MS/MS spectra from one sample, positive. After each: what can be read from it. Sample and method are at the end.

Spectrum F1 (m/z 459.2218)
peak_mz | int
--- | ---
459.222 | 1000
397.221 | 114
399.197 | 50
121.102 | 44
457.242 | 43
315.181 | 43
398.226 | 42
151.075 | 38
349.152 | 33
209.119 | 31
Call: Neutral losses: C2H4O2 to 399.197. Candidate ion formulas, none certain: C17H35N2O12+ 0.10; C20H36NaO10+ 0.09. Observed at 4.4 min.

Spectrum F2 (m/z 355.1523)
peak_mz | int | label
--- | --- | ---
297.111 | 1000 | C18H17O4+ loss of C3H6O
243.100 | 810 | C15H15O3+ loss of C6H8O2
355.153 | 387 | C21H23O5+ precursor
285.110 | 207 | C17H17O4+ loss of C4H6O
298.114 | 161 | 
211.074 | 119 | C14H11O2+ loss of C7H12O3
253.083 | 118 | 
229.083 | 107 | 
257.078 | 99 | 
244.102 | 98 | 
Call: Likely formula C21H22O5 ([M+H]+, ion C21H23O5+). Observed at 5.4 min.

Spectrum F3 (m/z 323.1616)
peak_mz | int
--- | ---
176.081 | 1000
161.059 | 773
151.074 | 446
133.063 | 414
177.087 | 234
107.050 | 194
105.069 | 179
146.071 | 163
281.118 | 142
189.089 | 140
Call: Best ion formula, uncertain: C21H23O3+. A better scan would help confirm this. Observed at 5.9 min.

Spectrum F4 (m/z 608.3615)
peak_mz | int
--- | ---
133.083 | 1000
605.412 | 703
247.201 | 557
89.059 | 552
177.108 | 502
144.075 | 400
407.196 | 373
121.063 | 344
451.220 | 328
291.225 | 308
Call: Small ions: 89.059 C4H9O2+. Commonly read as 89.059 (polyethylene glycol unit), though other structures fit. Observed at 6.9 min.

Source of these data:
Organism: Homo sapiens
Instrument: maXis
Preparation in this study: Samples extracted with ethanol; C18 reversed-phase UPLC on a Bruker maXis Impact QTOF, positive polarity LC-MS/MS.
Method: C18 RP-UPLC maXis Impact positive mode
Clinical group: healthy late preterm infant
Material: feces
Keywords: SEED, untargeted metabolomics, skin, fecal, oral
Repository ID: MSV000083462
